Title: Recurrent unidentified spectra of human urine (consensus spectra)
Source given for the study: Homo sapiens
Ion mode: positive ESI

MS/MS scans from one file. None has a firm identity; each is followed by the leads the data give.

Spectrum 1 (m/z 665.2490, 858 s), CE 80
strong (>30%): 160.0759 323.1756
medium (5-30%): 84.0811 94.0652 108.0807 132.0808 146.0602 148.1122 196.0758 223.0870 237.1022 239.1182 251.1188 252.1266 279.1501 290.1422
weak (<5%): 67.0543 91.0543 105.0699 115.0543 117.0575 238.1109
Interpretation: Fragments with one fitting formula: 148.1122 C10H14N+, 132.0808 C9H10N+, 108.0807 C7H10N+, 94.0652 C6H8N+, 84.0811 C5H10N+. Commonly read as 84.0811 (lysine or pipecolate immonium), though other structures fit. No confident formula. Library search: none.

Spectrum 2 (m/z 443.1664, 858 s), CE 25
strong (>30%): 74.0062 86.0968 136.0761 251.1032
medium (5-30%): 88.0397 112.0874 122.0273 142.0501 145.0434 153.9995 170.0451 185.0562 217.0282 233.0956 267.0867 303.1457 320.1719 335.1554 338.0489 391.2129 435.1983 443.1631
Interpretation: Fragments with one fitting formula: 170.0451 C7H8NO4+, 142.0501 C6H8NO3+, 136.0761 C8H10NO+, 112.0874 C5H10N3+, 88.0397 C3H6NO2+, 86.0968 C5H12N+. Commonly read as 136.0761 (tyrosine immonium), 86.0968 (leucine or isoleucine immonium), though other structures fit. No confident formula. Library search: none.

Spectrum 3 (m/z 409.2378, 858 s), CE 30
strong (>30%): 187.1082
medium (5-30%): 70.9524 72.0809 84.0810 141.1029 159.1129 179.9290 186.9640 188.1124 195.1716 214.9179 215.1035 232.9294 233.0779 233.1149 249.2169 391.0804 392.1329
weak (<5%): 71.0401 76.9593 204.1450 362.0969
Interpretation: Fragments with one fitting formula: 159.1129 C7H15N2O2+, 141.1029 C7H13N2O+, 84.0810 C5H10N+, 72.0809 C4H10N+. No confident formula. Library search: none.

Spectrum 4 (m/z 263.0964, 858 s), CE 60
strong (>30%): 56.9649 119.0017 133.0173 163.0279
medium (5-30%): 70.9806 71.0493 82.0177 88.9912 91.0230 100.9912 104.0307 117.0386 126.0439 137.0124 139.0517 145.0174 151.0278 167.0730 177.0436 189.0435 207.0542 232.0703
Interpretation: Losses from the precursor: C6H10O4 to 117.0386. Fragments with one fitting formula: 71.0493 C4H7O+. No confident formula. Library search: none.

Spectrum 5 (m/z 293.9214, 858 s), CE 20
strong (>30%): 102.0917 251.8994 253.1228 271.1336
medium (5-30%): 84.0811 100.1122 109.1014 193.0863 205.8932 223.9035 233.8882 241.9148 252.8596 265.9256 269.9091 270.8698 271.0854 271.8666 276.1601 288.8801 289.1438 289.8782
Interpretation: Losses from the precursor: CO to 265.9256. Fragments with one fitting formula: 84.0811 C5H10N+. Commonly read as 84.0811 (lysine or pipecolate immonium), though other structures fit. No confident formula. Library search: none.

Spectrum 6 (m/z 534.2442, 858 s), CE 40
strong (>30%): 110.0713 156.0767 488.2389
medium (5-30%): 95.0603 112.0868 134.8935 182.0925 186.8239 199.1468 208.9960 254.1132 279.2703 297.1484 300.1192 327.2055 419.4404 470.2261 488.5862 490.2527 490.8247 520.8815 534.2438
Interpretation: Tentative composition C26H36N3O9+. Confidence 0.65.
Peaks:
- 534.2438 C26H36N3O9+ (precursor)
- 488.2389 C25H34N3O7+ loss of CH2O2
- 300.1192 C12H18N3O6+
- 297.1484 C19H21O3+
- 254.1132 C11H16N3O4+
- 182.0925 C8H12N3O2+
- 156.0767 C6H10N3O2+
- 112.0868 C5H10N3+
- 110.0713 C5H8N3+
- 95.0603 C5H7N2+

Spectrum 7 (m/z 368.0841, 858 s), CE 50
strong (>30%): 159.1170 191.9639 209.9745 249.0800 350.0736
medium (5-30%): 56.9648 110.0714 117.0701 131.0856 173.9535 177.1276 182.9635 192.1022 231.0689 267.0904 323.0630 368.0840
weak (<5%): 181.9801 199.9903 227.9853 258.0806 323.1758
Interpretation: Losses from the precursor: H2O to 350.0736, CH3NO to 323.0630. Fragments with one fitting formula: 159.1170 C12H15+, 131.0856 C10H11+, 117.0701 C9H9+, 110.0714 C5H8N3+. No confident formula. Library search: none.

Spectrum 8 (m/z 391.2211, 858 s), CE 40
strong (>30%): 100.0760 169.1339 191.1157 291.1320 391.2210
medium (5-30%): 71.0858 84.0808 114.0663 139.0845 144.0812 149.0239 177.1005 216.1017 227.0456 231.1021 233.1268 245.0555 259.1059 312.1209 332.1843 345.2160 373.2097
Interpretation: Tentative composition C19H32N2NaO5+. Confidence 0.85.
Ranked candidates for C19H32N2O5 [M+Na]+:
- O=C(O)CCCCCCC1C(=O)NC(=O)N1CCC(O)C1CCCCC1, p=0.24
- other, p=0.76
Peaks:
- 391.2210 C19H32N2NaO5+ (precursor)
- 373.2097 C19H30N2NaO4+ loss of H2O
- 345.2160 C18H30N2NaO3+ loss of CH2O2
- 332.1843 C17H27NNaO4+ loss of C2H5NO
- 291.1320 C13H20N2NaO4+
- 259.1059 C12H16N2NaO3+
- 233.1268 C11H18N2NaO2+
- 191.1157 C9H16N2NaO+
- 177.1005 C8H14N2NaO+
- 169.1339 C9H17N2O+
- 149.0239 C8H5O3+
- 144.0812 C10H10N+
- 139.0845 C5H12N2NaO+
- 100.0760 C5H10NO+
- 84.0808 C5H10N+
- 71.0858 C5H11+
